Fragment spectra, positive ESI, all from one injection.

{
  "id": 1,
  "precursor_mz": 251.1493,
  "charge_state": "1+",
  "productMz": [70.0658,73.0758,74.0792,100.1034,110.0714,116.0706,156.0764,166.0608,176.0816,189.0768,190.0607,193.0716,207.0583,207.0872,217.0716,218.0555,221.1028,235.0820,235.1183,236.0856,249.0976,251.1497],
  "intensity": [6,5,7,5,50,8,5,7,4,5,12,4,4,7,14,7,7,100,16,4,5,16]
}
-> Fragments with one fitting formula: 116.0706 C5H10NO2+, 110.0714 C5H8N3+, 70.0658 C4H8N+. Formula: undetermined. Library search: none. Observed at 5.6 min. Collision energy 30.

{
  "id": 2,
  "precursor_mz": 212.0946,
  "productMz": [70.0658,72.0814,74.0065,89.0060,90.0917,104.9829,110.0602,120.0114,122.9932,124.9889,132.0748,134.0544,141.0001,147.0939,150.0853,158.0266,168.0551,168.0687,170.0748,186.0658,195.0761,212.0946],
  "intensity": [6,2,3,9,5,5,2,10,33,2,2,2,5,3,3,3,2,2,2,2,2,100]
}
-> Tentative composition C7H18NO4S+. This spectrum alone may not be enough to confirm it. Observed at 5.6 min. Collision energy 30.

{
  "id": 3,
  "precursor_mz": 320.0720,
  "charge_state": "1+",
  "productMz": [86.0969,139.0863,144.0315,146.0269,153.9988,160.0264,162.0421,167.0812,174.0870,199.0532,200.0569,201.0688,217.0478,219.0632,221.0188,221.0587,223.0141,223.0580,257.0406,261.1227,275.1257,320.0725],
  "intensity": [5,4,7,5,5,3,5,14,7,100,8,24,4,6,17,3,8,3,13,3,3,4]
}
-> Fragments with one fitting formula: 174.0870 C6H12N3O3+. Tentative formulas, best first: C11H18N3O4S2+, score 0.18. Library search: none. Observed at 5.6 min. Collision energy 30.

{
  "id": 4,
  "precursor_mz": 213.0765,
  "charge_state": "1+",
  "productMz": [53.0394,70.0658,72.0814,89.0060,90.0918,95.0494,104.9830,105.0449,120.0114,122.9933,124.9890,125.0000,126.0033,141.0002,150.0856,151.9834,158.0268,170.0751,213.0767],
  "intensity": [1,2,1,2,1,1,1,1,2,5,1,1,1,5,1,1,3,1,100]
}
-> Fragments with one fitting formula: 105.0449 C6H5N2+, 95.0494 C6H7O+, 70.0658 C4H8N+. Formula: undetermined. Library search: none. Observed at 5.6 min. Collision energy 30.

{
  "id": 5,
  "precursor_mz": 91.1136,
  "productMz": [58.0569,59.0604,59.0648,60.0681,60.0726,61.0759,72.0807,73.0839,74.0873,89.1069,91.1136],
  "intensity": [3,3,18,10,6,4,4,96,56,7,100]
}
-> Losses from the precursor: NH3 to 74.0873. Formula: undetermined. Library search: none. Observed at 5.7 min. Collision energy 30.

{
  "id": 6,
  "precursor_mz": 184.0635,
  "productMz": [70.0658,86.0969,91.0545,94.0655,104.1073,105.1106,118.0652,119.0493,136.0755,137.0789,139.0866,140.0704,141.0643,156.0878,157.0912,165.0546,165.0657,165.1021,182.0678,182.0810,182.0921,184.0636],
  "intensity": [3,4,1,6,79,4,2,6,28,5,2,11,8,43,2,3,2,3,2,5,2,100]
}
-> [M+H]+ of C5H13NO4S; best candidate, uncertain: choline sulfate, C[N+](C)(C)CCOS(=O)(=O)[O-]. Observed at 5.7 min. Collision energy 30.

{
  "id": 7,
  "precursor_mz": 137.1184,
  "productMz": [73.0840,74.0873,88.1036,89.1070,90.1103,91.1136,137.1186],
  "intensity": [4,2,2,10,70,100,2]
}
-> Losses from the precursor: CH2O2 to 91.1136. Formula: undetermined. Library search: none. Observed at 5.7 min. Collision energy 30.

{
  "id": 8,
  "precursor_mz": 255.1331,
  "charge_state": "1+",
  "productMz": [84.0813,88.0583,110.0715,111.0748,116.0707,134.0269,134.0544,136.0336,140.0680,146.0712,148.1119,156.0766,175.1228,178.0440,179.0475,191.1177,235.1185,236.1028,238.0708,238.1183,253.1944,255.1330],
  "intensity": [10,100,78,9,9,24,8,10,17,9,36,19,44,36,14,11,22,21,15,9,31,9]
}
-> Losses from the precursor: CH2O2 + H2O to 191.1177. Fragments with one fitting formula: 148.1119 C10H14N+, 146.0712 C8H8N3+, 116.0707 C5H10NO2+, 110.0715 C5H8N3+, 84.0813 C5H10N+. Formula: undetermined. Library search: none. Observed at 5.7 min. Collision energy 30.

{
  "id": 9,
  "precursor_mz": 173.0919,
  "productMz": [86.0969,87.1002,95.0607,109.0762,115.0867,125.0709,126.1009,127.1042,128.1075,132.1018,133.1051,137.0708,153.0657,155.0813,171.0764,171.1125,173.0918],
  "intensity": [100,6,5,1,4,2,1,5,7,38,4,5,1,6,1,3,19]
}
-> [M+H]+ of C7H12N2O3; best candidate, uncertain: 4-(1H-imidazol-5-yl)butane-1,2,3-triol, OCC(O)C(O)Cc1cnc[nH]1. Observed at 5.7 min. Collision energy 30.
Fragment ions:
- 86.0969 = C5H12N+ (C2HNO3 lost)
- 95.0607 = C5H7N2+ (C2H6O3 lost)
- 137.0708 = C7H9N2O+ (2 H2O lost)
- 155.0813 = C7H11N2O2+ (H2O lost)
- 173.0918 = C7H13N2O3+ (precursor)
Structure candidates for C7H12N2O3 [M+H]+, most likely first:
- 4-(1H-imidazol-5-yl)butane-1,2,3-triol, OCC(O)C(O)Cc1cnc[nH]1 0.56
- none of these 0.44

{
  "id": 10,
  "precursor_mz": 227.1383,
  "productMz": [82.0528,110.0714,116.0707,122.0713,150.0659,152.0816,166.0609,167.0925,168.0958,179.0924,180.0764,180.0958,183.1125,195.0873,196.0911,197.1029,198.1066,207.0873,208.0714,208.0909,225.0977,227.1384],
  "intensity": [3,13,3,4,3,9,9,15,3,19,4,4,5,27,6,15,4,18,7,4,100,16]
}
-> Tentative composition C11H19N2O3+. Another ion of the same compound would help confirm this. Observed at 5.7 min. Collision energy 30.

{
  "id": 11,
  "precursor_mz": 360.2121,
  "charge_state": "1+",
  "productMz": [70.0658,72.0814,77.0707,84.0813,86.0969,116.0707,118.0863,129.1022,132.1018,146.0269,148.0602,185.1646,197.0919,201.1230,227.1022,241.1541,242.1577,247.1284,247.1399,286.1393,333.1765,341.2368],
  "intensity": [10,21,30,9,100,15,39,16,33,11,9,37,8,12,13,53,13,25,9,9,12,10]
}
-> Tentative composition C16H30N3O6+. Observed at 5.7 min. Collision energy 30.
Fragment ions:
- 70.0658 = C4H8N+
- 72.0814 = C4H10N+
- 77.0707 = C2H9N2O+
- 84.0813 = C5H10N+
- 86.0969 = C5H12N+
- 116.0707 = C5H10NO2+
- 118.0863 = C5H12NO2+
- 129.1022 = C6H13N2O+
- 132.1018 = C6H14NO2+
- 148.0602 = C5H10NO4+
- 185.1646 = C10H21N2O+ (C6H9NO5 lost)
- 197.0919 = C9H13N2O3+ (C7H17NO3 lost)
- 201.1230 = C9H17N2O3+ (C7H13NO3 lost)
- 227.1022 = C10H15N2O4+ (C6H15NO2 lost)
- 241.1541 = C12H21N2O3+ (C4H9NO3 lost)
- 247.1284 = C10H19N2O5+ (C6H11NO lost)
- 286.1393 = C12H20N3O5+ (C4H10O lost)
Structure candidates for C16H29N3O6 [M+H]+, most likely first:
- Leu-Asp-Leu, CC(C)CC(N)C(=O)NC(CC(=O)O)C(=O)NC(CC(C)C)C(=O)O 0.13
- Ile-Asp-Ile, CCC(C)C(N)C(=O)NC(CC(=O)O)C(=O)NC(C(=O)O)C(C)CC 0.11
- Leu-Val-Glu, CC(C)CC(N)C(=O)NC(C(=O)NC(CCC(=O)O)C(=O)O)C(C)C 0.08
- Leu-Asp-Ile, CCC(C)C(NC(=O)C(CC(=O)O)NC(=O)C(N)CC(C)C)C(=O)O 0.08
- none of these 0.60

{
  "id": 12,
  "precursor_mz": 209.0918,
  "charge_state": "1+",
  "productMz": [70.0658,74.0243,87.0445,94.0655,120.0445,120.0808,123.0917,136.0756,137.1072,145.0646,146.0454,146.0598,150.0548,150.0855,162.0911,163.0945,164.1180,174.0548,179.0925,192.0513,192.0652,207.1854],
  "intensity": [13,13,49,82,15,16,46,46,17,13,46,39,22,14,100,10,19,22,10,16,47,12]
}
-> The ion is C10H13N2O3+. Observed at 5.8 min. Collision energy 30.
Fragment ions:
- 70.0658 = C4H8N+ (C6H5NO3 lost)
- 74.0243 = C2H4NO2+ (C8H9NO lost)
- 87.0445 = C4H7O2+ (C6H6N2O lost)
- 94.0655 = C6H8N+ (C4H5NO3 lost)
- 120.0445 = C7H6NO+ (C3H7NO2 lost)
- 120.0808 = C8H10N+ (C2H3NO3 lost)
- 123.0917 = C7H11N2+ (C3H2O3 lost)
- 136.0756 = C8H10NO+ (C2H3NO2 lost)
- 137.1072 = C8H13N2+ (C2O3 lost)
- 146.0598 = C9H8NO+ (CH5NO2 lost)
- 150.0548 = C8H8NO2+ (C2H5NO lost)
- 174.0548 = C10H8NO2+ (H2O + NH3 lost)
- 192.0652 = C10H10NO3+ (NH3 lost)

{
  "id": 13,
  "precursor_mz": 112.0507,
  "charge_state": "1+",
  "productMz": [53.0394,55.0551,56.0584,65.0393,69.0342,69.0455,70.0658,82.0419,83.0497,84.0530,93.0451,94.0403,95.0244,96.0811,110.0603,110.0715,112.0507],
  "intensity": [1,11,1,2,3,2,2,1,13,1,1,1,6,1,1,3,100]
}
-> The ion is C4H6N3O+. A better scan would help confirm this. Observed at 5.8 min. Collision energy 30.

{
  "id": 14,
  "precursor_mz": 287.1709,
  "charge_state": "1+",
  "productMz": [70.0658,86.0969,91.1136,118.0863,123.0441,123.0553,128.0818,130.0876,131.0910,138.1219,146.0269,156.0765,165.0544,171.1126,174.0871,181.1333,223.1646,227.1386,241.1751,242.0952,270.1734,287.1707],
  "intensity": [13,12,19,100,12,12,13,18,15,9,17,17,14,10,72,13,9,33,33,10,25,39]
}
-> Tentative formulas, best first: C12H23N4O4+, score 0.84. Top candidate: [M+H]+ of C12H22N4O4. If C12H23N4O4+: peaks explained: 227.1386 C11H19N2O3+, 181.1333 C10H17N2O+, 174.0871 C6H12N3O3+, 171.1126 C8H15N2O2+, 165.0544 C9H9O3+, 156.0765 C6H10N3O2+, 128.0818 C5H10N3O+, 123.0553 C6H7N2O+, 123.0441 C7H7O2+, 118.0863 C5H12NO2+, 86.0969 C5H12N+, 70.0658 C4H8N+. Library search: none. Observed at 5.8 min. Collision energy 30.

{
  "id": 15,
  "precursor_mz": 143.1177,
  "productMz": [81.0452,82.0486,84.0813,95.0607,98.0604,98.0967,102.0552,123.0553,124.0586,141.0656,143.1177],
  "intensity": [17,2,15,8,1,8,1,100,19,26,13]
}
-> Tentative composition C7H15N2O+. Some main peaks are unassigned, so the spectrum may be mixed. Observed at 5.8 min. Collision energy 30.

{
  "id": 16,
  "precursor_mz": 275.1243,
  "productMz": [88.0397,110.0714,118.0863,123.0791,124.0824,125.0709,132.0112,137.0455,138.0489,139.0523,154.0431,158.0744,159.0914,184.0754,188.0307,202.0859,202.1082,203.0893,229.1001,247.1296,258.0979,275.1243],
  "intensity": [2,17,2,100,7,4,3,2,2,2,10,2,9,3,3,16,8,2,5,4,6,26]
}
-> Tentative formulas, best first: C12H15N6O2+, score 0.72. Top candidate: [M+H]+ of C12H14N6O2. If C12H15N6O2+: peaks explained: 258.0979 C12H12N5O2+, 247.1296 C11H15N6O+, 202.1082 C10H12N5+, 159.0914 C10H11N2+, 125.0709 C6H9N2O+, 110.0714 C5H8N3+. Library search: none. The spectrum may be mixed. Observed at 5.8 min. Collision energy 30.

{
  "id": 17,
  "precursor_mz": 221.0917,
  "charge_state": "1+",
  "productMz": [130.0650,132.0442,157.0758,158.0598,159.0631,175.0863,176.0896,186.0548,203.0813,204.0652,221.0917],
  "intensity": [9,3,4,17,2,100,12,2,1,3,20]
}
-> [M+H]+ of C11H12N2O3; best candidate, uncertain: Oxindolylalanine, NC(CC1C(=O)Nc2ccccc21)C(=O)O. Observed at 5.9 min. Collision energy 30.
Fragment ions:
- 130.0650 = C9H8N+ (C2H5NO3 lost)
- 158.0598 = C10H8NO+ (CH5NO2 lost)
- 175.0863 = C10H11N2O+ (CH2O2 lost)
- 221.0917 = C11H13N2O3+ (precursor)
Structure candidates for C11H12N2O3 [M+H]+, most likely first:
- Oxindolylalanine, NC(CC1C(=O)Nc2ccccc21)C(=O)O 0.64
- O=C(O)C1CC2c3ccccc3NOC2N1 0.04
- 2-(3-amino-2-oxo-3,4-dihydro-1H-quinolin-4-yl)acetic acid, NC1C(=O)Nc2ccccc2C1CC(=O)O 0.04
- O=C(O)C1CC2(O)c3ccccc3NC2N1 0.03
- none of these 0.25

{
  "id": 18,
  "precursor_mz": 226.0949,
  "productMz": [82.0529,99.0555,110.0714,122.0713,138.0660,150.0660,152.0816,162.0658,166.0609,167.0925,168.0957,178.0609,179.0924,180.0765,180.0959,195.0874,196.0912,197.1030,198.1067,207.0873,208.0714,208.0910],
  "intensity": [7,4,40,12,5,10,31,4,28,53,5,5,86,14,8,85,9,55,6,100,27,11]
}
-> Fragments with one fitting formula: 152.0816 C7H10N3O+, 122.0713 C6H8N3+, 110.0714 C5H8N3+. Formula: undetermined. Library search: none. The spectrum may be mixed. Observed at 5.9 min. Collision energy 30.

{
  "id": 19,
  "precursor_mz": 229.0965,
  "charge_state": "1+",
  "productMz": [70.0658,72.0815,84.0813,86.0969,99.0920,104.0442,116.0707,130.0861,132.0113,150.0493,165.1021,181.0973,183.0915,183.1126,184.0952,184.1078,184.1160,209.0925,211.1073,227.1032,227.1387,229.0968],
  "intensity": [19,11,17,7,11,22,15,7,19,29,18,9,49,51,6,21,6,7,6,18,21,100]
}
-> Tentative composition C13H13N2O2+. Another ion of the same compound would help confirm this. Observed at 5.9 min. Collision energy 30.

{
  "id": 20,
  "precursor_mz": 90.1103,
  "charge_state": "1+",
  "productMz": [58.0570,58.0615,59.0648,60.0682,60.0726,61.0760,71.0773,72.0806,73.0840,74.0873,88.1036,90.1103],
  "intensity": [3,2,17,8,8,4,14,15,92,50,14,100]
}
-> Tentative composition C4H13N2+. What was isolated is the M+1 isotope of that ion. Observed at 5.9 min. Collision energy 30.

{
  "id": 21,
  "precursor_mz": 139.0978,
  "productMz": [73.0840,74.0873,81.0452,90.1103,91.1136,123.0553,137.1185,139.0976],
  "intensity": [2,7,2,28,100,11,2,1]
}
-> Tentative composition C6H11N4+. Some main peaks are unassigned, so the spectrum may be mixed. Observed at 5.9 min. Collision energy 30.

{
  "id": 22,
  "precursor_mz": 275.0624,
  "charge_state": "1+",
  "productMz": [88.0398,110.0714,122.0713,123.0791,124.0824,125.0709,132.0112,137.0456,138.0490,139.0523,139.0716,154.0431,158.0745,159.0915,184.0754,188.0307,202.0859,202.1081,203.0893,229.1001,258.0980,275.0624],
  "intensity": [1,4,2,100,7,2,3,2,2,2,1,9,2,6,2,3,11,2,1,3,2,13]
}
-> Tentative composition C9H15N4O2S2+. Observed at 5.9 min. Collision energy 30.
Fragment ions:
- 110.0714 = C5H8N3+ (C4H7NO2S2 lost)
- 123.0791 = C6H9N3+•
- 154.0431 = C6H8N3S+ (C3H7NO2S lost)
- 275.0624 = C9H15N4O2S2+ (precursor)
Structure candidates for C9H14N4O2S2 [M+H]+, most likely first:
- Cc1ncc(CSSCC(N)C(=O)O)c(N)n1 (in silico) 0.12
- none of these 0.88

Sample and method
Source: Mus musculus gut microbiota
MS platform: Thermo Q Exactive Orbitrap
Time: 24 h
Dose: 4 g/L
Method: HILIC positive mode
Treatment: 13C-inulin
Material: culture medium of fecal microbiota
This injection: matrix: Media
Project: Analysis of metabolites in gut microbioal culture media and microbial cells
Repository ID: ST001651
